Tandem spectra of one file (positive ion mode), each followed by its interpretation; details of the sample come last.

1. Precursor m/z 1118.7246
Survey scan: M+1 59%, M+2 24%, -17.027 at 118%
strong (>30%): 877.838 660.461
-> Ion formula probably C60H96N9O11+. Another ion of the same compound would help confirm this. Much of the strong signal is not assigned to this ion. Eluted at 18.3 min. CE 35.

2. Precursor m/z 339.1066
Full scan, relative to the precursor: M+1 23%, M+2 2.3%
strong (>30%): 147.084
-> Likely siloxane background ion. A better scan would help confirm this. Estimated probability 0.93. Eluted at 18.4 min. CE 35.

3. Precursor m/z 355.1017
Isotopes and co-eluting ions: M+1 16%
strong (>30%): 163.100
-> The ion is C16H19O9+. A better scan would help confirm this. Much of the strong signal is not assigned to this ion. Eluted at 18.4 min. CE 35.

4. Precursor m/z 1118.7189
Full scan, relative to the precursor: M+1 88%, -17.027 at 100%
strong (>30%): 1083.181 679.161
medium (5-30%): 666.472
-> Ion formula probably C60H96N9O11+. Another ion of the same compound would help confirm this. Much of the strong signal is not assigned to this ion. Eluted at 18.5 min. CE 35.

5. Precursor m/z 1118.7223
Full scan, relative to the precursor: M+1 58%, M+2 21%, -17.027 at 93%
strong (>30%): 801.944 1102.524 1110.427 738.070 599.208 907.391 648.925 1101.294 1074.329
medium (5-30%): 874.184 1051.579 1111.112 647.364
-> Ion formula probably C60H96N9O11+. Another ion of the same compound would help confirm this. Much of the strong signal is not assigned to this ion. Eluted at 18.5 min. CE 35.

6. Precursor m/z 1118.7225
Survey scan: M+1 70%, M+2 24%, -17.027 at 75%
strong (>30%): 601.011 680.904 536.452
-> Ion formula probably C60H96N9O11+. Another ion of the same compound would help confirm this. Much of the strong signal is not assigned to this ion. Eluted at 18.6 min. CE 35.

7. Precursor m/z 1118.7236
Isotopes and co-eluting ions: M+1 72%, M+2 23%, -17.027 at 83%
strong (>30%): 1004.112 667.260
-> Ion formula probably C60H96N9O11+. Another ion of the same compound would help confirm this. Much of the strong signal is not assigned to this ion. Eluted at 18.8 min. CE 35.

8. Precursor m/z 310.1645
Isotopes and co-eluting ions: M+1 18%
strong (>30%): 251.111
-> Ion formula probably C16H24NO5+. A better scan would help confirm this. Much of the strong signal is not assigned to this ion. Eluted at 19.3 min. CE 35.

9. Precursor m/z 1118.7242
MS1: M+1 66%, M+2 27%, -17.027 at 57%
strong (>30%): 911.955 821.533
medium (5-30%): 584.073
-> Ion formula probably C60H96N9O11+. Another ion of the same compound would help confirm this. Much of the strong signal is not assigned to this ion. Eluted at 19.3 min. CE 35.

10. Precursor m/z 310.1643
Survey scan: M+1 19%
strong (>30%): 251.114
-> Tentatively Sinapine, COc1cc(C=CC(=O)OCC[N+](C)(C)C)cc(OC)c1O (C16H24NO5, [M]+). A better scan would help confirm this. Estimated probability 0.59. Eluted at 19.3 min. CE 35.
Chance of each structure for C16H24NO5 [M]+: Sinapine, COc1cc(C=CC(=O)OCC[N+](C)(C)C)cc(OC)c1O 59%; COc1cc(C=CC(=O)OCC[N+](C)(C)C)c(OC)cc1O 11%; not listed 30%

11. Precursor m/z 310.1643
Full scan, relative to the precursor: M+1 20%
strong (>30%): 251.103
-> Ion formula probably C16H24NO5+. A better scan would help confirm this. Much of the strong signal is not assigned to this ion. Eluted at 19.4 min. CE 35.

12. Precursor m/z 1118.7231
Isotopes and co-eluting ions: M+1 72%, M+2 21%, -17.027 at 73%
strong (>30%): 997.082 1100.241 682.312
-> Ion formula probably C60H96N9O11+. Another ion of the same compound would help confirm this. Much of the strong signal is not assigned to this ion. Eluted at 19.4 min. CE 35.

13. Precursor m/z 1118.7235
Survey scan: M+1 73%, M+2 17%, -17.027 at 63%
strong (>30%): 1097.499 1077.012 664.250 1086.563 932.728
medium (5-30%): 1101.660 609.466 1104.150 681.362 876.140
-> Ion formula probably C60H96N9O11+. Another ion of the same compound would help confirm this. Much of the strong signal is not assigned to this ion. Eluted at 19.5 min. CE 35.

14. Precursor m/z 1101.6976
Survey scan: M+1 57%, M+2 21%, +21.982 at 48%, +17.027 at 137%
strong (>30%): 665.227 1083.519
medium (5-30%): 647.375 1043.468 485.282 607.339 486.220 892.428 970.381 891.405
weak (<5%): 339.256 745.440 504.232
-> [M+H]+ of C60H92N8O11; a weak lead is Aureobasidin A, CCC(C)C1NC(=O)C2CCCN2C(=O)C(Cc2ccccc2)N(C)C(=O)C(Cc2ccccc2)NC(=O)C(C(C)C)N(C)C(=O)C(C(C)CC)OC(=O)C(C(C)(C)O)N(C)C(=O)C(CC(C)C)NC(=O)C(C(C)C)N(C)C1=O or something close to it. A better scan would help confirm this. Estimated probability 0.53. Eluted at 19.7 min. CE 35.
Chance of each structure for C60H92N8O11 [M+H]+: Aureobasidin A, CCC(C)C1NC(=O)C2CCCN2C(=O)C(Cc2ccccc2)N(C)C(=O)C(Cc2ccccc2)NC(=O)C(C(C)C)N(C)C(=O)C(C(C)CC)OC(=O)C(C(C)(C)O)N(C)C(=O)C(CC(C)C)NC(=O)C(C(C)C)N(C)C1=O 53%; CCC(C)C1OC(=O)C(C(C)(C)O)N(C)C(=O)C(CC(C)C)NC(=O)C(C(C)C)N(C)C(=O)C(CC(C)C)NC(=O)C2CCCN2C(=O)C(Cc2ccccc2)N(C)C(=O)C(Cc2ccccc2)NC(=O)C(C(C)C)N(C)C1=O 4%; not listed 43%

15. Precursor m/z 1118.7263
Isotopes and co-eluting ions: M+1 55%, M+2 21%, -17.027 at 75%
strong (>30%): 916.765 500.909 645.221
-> Ion formula probably C60H96N9O11+. Another ion of the same compound would help confirm this. Estimated probability 0.68. Eluted at 19.7 min. CE 35.

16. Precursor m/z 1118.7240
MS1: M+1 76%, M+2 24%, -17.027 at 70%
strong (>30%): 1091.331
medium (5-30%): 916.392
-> Ion formula probably C60H96N9O11+. Another ion of the same compound would help confirm this. Much of the strong signal is not assigned to this ion. Eluted at 19.8 min. CE 35.

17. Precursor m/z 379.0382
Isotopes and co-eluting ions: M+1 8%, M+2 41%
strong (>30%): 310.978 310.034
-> Likely inorganic or metal-containing ion. A better scan would help confirm this. Estimated probability 0.78. Eluted at 19.8 min. CE 35.

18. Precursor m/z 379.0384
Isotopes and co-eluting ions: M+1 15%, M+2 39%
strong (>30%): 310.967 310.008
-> Likely inorganic or metal-containing ion. A better scan would help confirm this. Estimated probability 0.78. Eluted at 19.8 min. CE 35.

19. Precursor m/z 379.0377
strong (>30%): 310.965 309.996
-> Likely inorganic or metal-containing ion. A better scan would help confirm this. Estimated probability 0.78. Eluted at 19.9 min. CE 35.

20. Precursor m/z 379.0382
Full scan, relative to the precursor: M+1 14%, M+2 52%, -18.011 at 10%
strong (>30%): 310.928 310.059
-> Likely inorganic or metal-containing ion. A better scan would help confirm this. Estimated probability 0.78. Eluted at 19.9 min. CE 35.

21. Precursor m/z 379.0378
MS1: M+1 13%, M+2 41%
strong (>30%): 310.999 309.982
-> Likely inorganic or metal-containing ion. A better scan would help confirm this. Estimated probability 0.78. Eluted at 19.9 min. CE 35.

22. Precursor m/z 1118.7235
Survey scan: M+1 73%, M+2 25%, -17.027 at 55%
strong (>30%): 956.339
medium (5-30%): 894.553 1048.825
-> Ion formula probably C60H96N9O11+. Another ion of the same compound would help confirm this. Much of the strong signal is not assigned to this ion. Eluted at 19.9 min. CE 35.

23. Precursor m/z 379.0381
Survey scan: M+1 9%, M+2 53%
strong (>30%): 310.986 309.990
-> Likely inorganic or metal-containing ion. A better scan would help confirm this. Estimated probability 0.78. Eluted at 20.0 min. CE 35.

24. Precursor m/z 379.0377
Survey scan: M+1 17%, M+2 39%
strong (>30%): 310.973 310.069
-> Likely inorganic or metal-containing ion. A better scan would help confirm this. Estimated probability 0.78. Eluted at 20.0 min. CE 35.

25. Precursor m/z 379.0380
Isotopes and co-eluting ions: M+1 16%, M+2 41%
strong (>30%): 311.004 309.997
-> Likely inorganic or metal-containing ion. A better scan would help confirm this. Estimated probability 0.78. Eluted at 20.0 min. CE 35.

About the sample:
Organism listed for the study: Brassica oleracea var. capitata
Mass spectrometer: LTQ-FT (Thermo Fisher Scientific)
Run details: cultivar: Kanpachi; organism: Brassica oleracea var. capitata; tissue: leaf
Title: Comparison of leaf metabolites among cabbage varieties
Repository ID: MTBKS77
